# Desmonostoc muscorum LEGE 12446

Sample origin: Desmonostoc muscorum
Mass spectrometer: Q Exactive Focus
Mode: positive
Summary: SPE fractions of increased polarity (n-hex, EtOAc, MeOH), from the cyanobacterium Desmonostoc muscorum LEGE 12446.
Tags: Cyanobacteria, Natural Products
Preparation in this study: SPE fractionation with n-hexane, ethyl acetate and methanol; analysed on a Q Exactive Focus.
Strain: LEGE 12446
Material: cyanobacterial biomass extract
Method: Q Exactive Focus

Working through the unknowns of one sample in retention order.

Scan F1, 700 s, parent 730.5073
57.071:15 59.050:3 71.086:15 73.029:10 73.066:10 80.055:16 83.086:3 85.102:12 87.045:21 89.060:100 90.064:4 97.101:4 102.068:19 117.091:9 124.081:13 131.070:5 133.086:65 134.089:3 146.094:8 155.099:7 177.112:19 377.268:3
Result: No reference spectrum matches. Formula: undetermined. By mass alone: 146.094 C5H12N3O2+, 89.060 C4H9O2+, 87.045 C4H7O2+, 85.102 C6H13+, 73.066 C4H9O+, 73.029 C3H5O2+, 71.086 C5H11+. Possible markers: 89.060 (polyethylene glycol unit).

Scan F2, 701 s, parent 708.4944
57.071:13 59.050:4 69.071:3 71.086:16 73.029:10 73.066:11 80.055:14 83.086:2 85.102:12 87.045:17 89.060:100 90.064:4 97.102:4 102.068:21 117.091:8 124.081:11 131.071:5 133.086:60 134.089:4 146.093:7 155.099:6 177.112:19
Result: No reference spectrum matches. Formula: undetermined. By mass alone: 146.093 C5H12N3O2+, 117.091 C6H13O2+, 89.060 C4H9O2+, 87.045 C4H7O2+, 85.102 C6H13+, 73.066 C4H9O+, 73.029 C3H5O2+, 71.086 C5H11+. Possible markers: 89.060 (polyethylene glycol unit).

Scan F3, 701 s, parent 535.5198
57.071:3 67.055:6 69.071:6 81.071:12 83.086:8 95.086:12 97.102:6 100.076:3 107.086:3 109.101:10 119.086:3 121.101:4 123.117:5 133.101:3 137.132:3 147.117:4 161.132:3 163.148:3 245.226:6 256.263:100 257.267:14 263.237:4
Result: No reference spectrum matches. Formula: undetermined. By mass alone: 109.101 C8H13+, 97.102 C7H13+, 95.086 C7H11+, 83.086 C6H11+, 81.071 C6H9+, 69.071 C5H9+.

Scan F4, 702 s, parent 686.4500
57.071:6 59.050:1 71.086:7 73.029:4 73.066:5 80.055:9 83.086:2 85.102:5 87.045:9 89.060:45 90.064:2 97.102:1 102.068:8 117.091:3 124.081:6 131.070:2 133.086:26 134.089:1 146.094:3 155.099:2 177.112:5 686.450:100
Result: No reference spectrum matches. Formula: undetermined. By mass alone: 146.094 C5H12N3O2+, 117.091 C6H13O2+, 89.060 C4H9O2+, 87.045 C4H7O2+, 85.102 C6H13+, 73.066 C4H9O+, 73.029 C3H5O2+, 71.086 C5H11+. Possible markers: 89.060 (polyethylene glycol unit).

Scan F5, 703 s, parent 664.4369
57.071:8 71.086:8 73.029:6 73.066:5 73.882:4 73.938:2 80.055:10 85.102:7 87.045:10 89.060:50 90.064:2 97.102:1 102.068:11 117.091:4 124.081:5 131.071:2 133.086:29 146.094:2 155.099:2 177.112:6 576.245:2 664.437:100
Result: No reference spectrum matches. Formula: undetermined. By mass alone: 89.060 C4H9O2+, 87.045 C4H7O2+, 85.102 C6H13+, 73.066 C4H9O+, 73.029 C3H5O2+, 71.086 C5H11+. Possible markers: 89.060 (polyethylene glycol unit).

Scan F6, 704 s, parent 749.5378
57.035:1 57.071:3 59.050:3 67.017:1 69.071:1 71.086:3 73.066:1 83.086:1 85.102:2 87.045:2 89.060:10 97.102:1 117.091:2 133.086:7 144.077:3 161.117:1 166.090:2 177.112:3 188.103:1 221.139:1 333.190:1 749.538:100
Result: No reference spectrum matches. Formula: undetermined. By mass alone: 117.091 C6H13O2+, 97.102 C7H13+, 89.060 C4H9O2+, 87.045 C4H7O2+, 85.102 C6H13+, 83.086 C6H11+, 73.066 C4H9O+, 71.086 C5H11+, 69.071 C5H9+. Possible markers: 89.060 (polyethylene glycol unit).

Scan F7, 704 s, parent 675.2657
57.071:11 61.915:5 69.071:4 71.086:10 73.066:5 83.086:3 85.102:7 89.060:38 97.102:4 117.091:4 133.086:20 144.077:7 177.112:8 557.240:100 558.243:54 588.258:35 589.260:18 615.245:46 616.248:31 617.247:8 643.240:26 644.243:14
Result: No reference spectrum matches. Formula: undetermined. By mass alone: 89.060 C4H9O2+, 85.102 C6H13+, 71.086 C5H11+. Possible markers: 89.060 (polyethylene glycol unit).

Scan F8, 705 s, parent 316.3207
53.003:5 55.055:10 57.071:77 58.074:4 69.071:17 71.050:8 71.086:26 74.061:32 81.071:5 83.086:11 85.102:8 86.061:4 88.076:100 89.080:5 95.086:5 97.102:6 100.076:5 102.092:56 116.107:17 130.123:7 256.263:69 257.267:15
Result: Tentative composition C19H42NO2+. Confidence 0.89.
Peak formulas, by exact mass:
- 97.102 C7H13+
- 95.086 C7H11+
- 85.102 C6H13+
- 83.086 C6H11+
- 81.071 C6H9+
- 71.086 C5H11+
- 71.050 C4H7O+
- 69.071 C5H9+
- 57.071 C4H9+
- 55.055 C4H7+

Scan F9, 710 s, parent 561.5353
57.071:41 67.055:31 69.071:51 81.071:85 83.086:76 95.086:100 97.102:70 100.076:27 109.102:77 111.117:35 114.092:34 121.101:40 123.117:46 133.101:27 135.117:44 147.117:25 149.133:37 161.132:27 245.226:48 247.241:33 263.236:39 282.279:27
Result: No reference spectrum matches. Ranked ion formulas (unconfirmed): C36H69N2O2+ 0.55. Assuming C36H69N2O2+: fragment formulas: 149.133 C11H17+, 135.117 C10H15+, 133.101 C10H13+, 123.117 C9H15+, 121.101 C9H13+, 114.092 C6H12NO+, 111.117 C8H15+, 109.102 C8H13+, 100.076 C5H10NO+, 97.102 C7H13+, 95.086 C7H11+, 83.086 C6H11+, 81.071 C6H9+, 69.071 C5H9+, 67.055 C5H7+, 57.071 C4H9+.

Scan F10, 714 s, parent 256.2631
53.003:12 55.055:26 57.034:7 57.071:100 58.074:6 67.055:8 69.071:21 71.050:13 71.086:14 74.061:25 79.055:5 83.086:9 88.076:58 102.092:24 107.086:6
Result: [M+H]+ of C16H33NO; probably Palmitamide, CCCCCCCCCCCCCCCC(N)=O or a near isomer. Class: Fatty Acyls. Confidence 0.84.
Peak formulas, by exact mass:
- 107.086 C8H11+
- 102.092 C5H12NO+
- 88.076 C4H10NO+
- 83.086 C6H11+
- 79.055 C6H7+
- 74.061 C3H8NO+
- 71.086 C5H11+
- 71.050 C4H7O+
- 69.071 C5H9+
- 67.055 C5H7+
- 57.071 C4H9+
- 57.034 C3H5O+
- 55.055 C4H7+
Structure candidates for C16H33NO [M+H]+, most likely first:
- 84% Palmitamide, CCCCCCCCCCCCCCCC(N)=O
- 16% none of these

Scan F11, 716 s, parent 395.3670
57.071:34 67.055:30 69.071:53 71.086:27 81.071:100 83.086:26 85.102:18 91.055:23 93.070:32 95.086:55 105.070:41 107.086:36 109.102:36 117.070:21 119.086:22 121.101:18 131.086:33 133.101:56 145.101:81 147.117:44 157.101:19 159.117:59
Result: Likely formula C29H50O2 ([M+H-2H2O]+, ion C29H47+). Class: Steroids and steroid derivatives. Confidence 0.86.
Peak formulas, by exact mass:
- 147.117 C11H15+
- 133.101 C10H13+
- 131.086 C10H11+
- 121.101 C9H13+
- 119.086 C9H11+
- 117.070 C9H9+
- 109.102 C8H13+
- 107.086 C8H11+
- 105.070 C8H9+
- 95.086 C7H11+
- 93.070 C7H9+
- 91.055 C7H7+
- 85.102 C6H13+
- 83.086 C6H11+
- 81.071 C6H9+
- 71.086 C5H11+
- 69.071 C5H9+
- 67.055 C5H7+
- 57.071 C4H9+

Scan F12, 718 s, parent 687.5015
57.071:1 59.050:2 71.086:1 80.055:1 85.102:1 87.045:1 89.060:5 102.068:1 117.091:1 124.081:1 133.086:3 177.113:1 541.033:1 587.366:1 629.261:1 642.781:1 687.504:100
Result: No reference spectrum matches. Formula: undetermined. By mass alone: 117.091 C6H13O2+, 89.060 C4H9O2+, 87.045 C4H7O2+, 85.102 C6H13+, 71.086 C5H11+. Possible markers: 89.060 (polyethylene glycol unit).

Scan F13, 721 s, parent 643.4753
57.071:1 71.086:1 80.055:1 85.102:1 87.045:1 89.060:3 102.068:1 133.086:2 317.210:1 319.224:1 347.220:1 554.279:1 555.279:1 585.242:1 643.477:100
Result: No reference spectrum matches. Formula: undetermined. By mass alone: 89.060 C4H9O2+, 87.045 C4H7O2+, 85.102 C6H13+, 71.086 C5H11+. Possible markers: 89.060 (polyethylene glycol unit).

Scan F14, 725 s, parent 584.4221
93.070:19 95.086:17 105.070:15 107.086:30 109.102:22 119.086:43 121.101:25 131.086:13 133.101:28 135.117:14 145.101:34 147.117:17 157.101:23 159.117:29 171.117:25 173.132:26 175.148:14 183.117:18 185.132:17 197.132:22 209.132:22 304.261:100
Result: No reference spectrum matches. Formula: undetermined. By mass alone: 119.086 C9H11+, 109.102 C8H13+, 107.086 C8H11+, 105.070 C8H9+, 95.086 C7H11+, 93.070 C7H9+.

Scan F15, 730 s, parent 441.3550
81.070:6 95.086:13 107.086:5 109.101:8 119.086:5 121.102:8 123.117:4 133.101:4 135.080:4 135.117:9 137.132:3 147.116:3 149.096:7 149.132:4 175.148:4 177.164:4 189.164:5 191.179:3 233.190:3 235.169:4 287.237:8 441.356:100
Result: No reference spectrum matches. Formula: undetermined. By mass alone: 121.102 C9H13+, 109.101 C8H13+, 107.086 C8H11+, 95.086 C7H11+, 81.070 C6H9+.

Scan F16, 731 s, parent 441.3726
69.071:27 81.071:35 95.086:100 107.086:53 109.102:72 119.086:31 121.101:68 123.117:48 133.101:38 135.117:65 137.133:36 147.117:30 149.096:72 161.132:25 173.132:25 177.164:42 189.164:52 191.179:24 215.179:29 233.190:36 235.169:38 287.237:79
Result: [M+H]+ of C30H48O2; probably 11-oxo-alpha-amyrin, CC1CCC2(C)CCC3(C)C(=CC(=O)C4C5(C)CCC(O)C(C)(C)C5CCC43C)C2C1C or a near isomer. Class: Prenol lipids. Confidence 0.83.
Peak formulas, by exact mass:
- 177.164 C13H21+
- 149.096 C10H13O+
- 147.117 C11H15+
- 137.133 C10H17+
- 135.117 C10H15+
- 133.101 C10H13+
- 123.117 C9H15+
- 121.101 C9H13+
- 119.086 C9H11+
- 109.102 C8H13+
- 107.086 C8H11+
- 95.086 C7H11+
- 81.071 C6H9+
- 69.071 C5H9+
Structure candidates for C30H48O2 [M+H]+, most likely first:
- 28% 11-oxo-beta-amyrin, CC1(C)CCC2(C)CCC3(C)C(=CC(=O)C4C5(C)CCC(O)C(C)(C)C5CCC43C)C2C1
- 17% 11-oxo-alpha-amyrin, CC1CCC2(C)CCC3(C)C(=CC(=O)C4C5(C)CCC(O)C(C)(C)C5CCC43C)C2C1C
- 55% none of these

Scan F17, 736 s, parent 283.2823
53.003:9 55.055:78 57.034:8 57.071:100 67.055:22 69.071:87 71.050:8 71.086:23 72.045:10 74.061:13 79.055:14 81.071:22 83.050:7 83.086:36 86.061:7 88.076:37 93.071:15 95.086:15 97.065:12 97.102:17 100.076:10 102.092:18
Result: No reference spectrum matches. Formula: undetermined. By mass alone: 83.086 C6H11+, 83.050 C5H7O+, 81.071 C6H9+, 79.055 C6H7+, 74.061 C3H8NO+, 72.045 C3H6NO+, 71.086 C5H11+, 71.050 C4H7O+, 69.071 C5H9+.

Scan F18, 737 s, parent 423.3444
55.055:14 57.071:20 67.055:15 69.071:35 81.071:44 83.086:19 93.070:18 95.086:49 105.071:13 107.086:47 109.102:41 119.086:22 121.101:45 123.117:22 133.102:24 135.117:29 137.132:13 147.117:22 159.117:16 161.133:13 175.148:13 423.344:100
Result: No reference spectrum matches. Formula: undetermined. By mass alone: 133.102 C10H13+, 121.101 C9H13+, 119.086 C9H11+, 109.102 C8H13+, 107.086 C8H11+, 105.071 C8H9+, 95.086 C7H11+, 93.070 C7H9+, 83.086 C6H11+, 81.071 C6H9+, 67.055 C5H7+.

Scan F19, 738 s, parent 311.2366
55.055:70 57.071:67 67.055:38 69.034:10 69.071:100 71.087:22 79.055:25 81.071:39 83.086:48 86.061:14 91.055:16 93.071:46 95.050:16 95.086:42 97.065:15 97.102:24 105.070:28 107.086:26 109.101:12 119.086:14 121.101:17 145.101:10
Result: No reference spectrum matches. Formula: undetermined. By mass alone: 119.086 C9H11+, 109.101 C8H13+, 107.086 C8H11+, 105.070 C8H9+, 97.102 C7H13+, 97.065 C6H9O+, 95.086 C7H11+, 95.050 C6H7O+, 93.071 C7H9+, 91.055 C7H7+, 86.061 C4H8NO+, 83.086 C6H11+, 81.071 C6H9+, 79.055 C6H7+, 69.071 C5H9+, 69.034 C4H5O+, 67.055 C5H7+. Possible markers: 91.055 (benzyl or tropylium).

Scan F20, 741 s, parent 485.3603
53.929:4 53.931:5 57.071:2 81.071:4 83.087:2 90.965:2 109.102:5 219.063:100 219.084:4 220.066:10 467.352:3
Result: Ion formula C29H50NaO4+; adduct and structure open. Another ion of the same compound would help confirm this.

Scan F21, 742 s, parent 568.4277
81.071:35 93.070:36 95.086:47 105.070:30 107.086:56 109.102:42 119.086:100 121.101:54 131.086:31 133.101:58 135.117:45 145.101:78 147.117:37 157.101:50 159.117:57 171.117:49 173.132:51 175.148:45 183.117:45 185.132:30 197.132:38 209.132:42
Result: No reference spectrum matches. Formula: undetermined. By mass alone: 121.101 C9H13+, 119.086 C9H11+, 109.102 C8H13+, 107.086 C8H11+, 105.070 C8H9+, 95.086 C7H11+, 93.070 C7H9+, 81.071 C6H9+.

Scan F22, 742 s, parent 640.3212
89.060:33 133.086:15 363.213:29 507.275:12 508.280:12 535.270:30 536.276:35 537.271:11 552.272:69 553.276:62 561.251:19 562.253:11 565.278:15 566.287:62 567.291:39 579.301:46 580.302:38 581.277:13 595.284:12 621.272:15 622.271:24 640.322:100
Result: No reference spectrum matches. Formula: undetermined. By mass alone: 133.086 C6H13O3+, 89.060 C4H9O2+. Possible markers: 133.086 (polyethylene glycol unit), 89.060 (polyethylene glycol unit).
